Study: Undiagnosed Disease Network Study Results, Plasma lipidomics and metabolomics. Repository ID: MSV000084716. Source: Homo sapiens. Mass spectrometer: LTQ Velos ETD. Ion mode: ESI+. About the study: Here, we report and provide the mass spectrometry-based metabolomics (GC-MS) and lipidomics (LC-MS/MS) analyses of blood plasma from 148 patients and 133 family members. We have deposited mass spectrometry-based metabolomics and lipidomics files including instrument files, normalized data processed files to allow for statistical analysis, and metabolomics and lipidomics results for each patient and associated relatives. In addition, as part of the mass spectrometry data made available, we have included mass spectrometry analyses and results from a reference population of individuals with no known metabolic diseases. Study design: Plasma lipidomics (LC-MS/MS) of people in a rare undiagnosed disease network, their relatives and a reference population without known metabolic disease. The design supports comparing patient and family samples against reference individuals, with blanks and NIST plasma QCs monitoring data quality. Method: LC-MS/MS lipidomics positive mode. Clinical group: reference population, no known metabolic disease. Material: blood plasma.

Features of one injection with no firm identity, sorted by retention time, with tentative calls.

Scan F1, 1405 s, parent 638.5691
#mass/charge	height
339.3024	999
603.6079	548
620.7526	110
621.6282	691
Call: Best ion formula, uncertain: C39H76NO5+. A better scan would help confirm this. Much of the strong signal is not assigned to this ion.

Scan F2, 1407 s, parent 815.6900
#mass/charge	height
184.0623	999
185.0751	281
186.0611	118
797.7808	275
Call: A weak lead: SM 42:2;O2, C47H93N2O6P, [M+H]+. What was isolated is the M+2 isotope of that ion. Estimated probability 0.63.

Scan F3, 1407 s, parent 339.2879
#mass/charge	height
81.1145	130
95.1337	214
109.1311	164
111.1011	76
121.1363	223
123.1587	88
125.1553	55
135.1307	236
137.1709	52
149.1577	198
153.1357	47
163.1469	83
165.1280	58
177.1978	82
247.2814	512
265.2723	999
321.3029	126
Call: Best ion formula, uncertain: C21H39O3+. A better scan would help confirm this.

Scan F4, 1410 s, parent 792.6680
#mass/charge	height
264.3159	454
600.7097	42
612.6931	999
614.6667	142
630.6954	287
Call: Best ion formula, uncertain: C48H90NO7+. A better scan would help confirm this. Much of the strong signal is not assigned to this ion.

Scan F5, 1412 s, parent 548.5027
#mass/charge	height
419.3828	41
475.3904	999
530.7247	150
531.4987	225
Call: Composition C35H66NO3+; not identified further. A better scan would help confirm this. Much of the strong signal is not assigned to this ion.

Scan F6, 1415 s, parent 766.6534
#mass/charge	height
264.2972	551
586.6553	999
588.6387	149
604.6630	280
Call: Composition C46H88NO7+; not identified further. A better scan would help confirm this.

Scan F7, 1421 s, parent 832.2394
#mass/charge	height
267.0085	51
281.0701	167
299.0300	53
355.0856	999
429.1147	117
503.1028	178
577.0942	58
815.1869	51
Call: Reads as siloxane background ion. A better scan would help confirm this. Estimated probability 0.93.

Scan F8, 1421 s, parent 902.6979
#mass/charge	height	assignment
184.0071	999
592.5446	59
841.7554	63
842.7072	658
843.6881	268	C52H94NO5P+•
883.7155	62
884.8229	80
Call: Likely the lipid PC O-46:7 (C54H96NO7P, [M+H]+). A better scan would help confirm this. Estimated probability 0.71.

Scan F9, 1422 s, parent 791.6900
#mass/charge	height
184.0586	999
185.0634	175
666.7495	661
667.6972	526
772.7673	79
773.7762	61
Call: Best ion formula, uncertain: C45H94N2O6P+. What was isolated is the M+2 isotope of that ion.

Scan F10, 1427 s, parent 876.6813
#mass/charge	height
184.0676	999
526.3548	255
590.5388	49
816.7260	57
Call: Best ion formula, uncertain: C52H95NO7P+. A better scan would help confirm this. Much of the strong signal is not assigned to this ion.

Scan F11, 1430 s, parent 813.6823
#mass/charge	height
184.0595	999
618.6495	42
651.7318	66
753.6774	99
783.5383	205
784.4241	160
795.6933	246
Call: Composition C47H94N2O6P+; not identified further. A better scan would help confirm this.

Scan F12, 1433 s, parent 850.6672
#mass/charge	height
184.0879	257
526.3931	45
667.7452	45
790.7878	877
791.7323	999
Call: Best ion formula, uncertain: C50H93NO7P+. A better scan would help confirm this. Much of the strong signal is not assigned to this ion.

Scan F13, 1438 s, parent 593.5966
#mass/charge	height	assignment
309.3264	228	C20H41N2+
310.3102	999	C20H40NO+
327.3367	342	C20H43N2O+
Call: Likely CCCCCCCCCCCCCCCCCC(=O)NCCNC(=O)CCCCCCCCCCCCCCCCC or a close isomer (C38H76N2O2, [M+H]+). Estimated probability 0.75.
Possible structures for C38H76N2O2 [M+H]+ (probability): CCCCCCCCCCCCCCCCCC(=O)NCCNC(=O)CCCCCCCCCCCCCCCCC 75% | none of these 25%

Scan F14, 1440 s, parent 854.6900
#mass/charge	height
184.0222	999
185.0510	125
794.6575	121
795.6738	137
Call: Best ion formula, uncertain: C50H95NO7P+. What was isolated is the M+2 isotope of that ion.

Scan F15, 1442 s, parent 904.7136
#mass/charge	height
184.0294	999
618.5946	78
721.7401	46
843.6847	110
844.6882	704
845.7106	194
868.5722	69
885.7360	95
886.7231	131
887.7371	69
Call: Best ion formula, uncertain: C54H99NO7P+. A better scan would help confirm this.

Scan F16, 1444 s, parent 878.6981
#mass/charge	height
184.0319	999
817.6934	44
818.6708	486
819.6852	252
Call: Best ion formula, uncertain: C52H97NO7P+. A better scan would help confirm this.

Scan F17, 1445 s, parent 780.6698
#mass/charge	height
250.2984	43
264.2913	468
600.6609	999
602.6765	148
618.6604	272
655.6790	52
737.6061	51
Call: Composition C47H90NO7+; not identified further. A better scan would help confirm this.

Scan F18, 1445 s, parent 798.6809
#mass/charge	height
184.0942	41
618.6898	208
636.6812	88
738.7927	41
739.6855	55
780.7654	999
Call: Composition C47H92NO8+; not identified further. A better scan would help confirm this. Much of the strong signal is not assigned to this ion.

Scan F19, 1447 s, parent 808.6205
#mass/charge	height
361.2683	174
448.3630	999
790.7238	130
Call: Composition C47H87NO7P+; not identified further. A better scan would help confirm this.
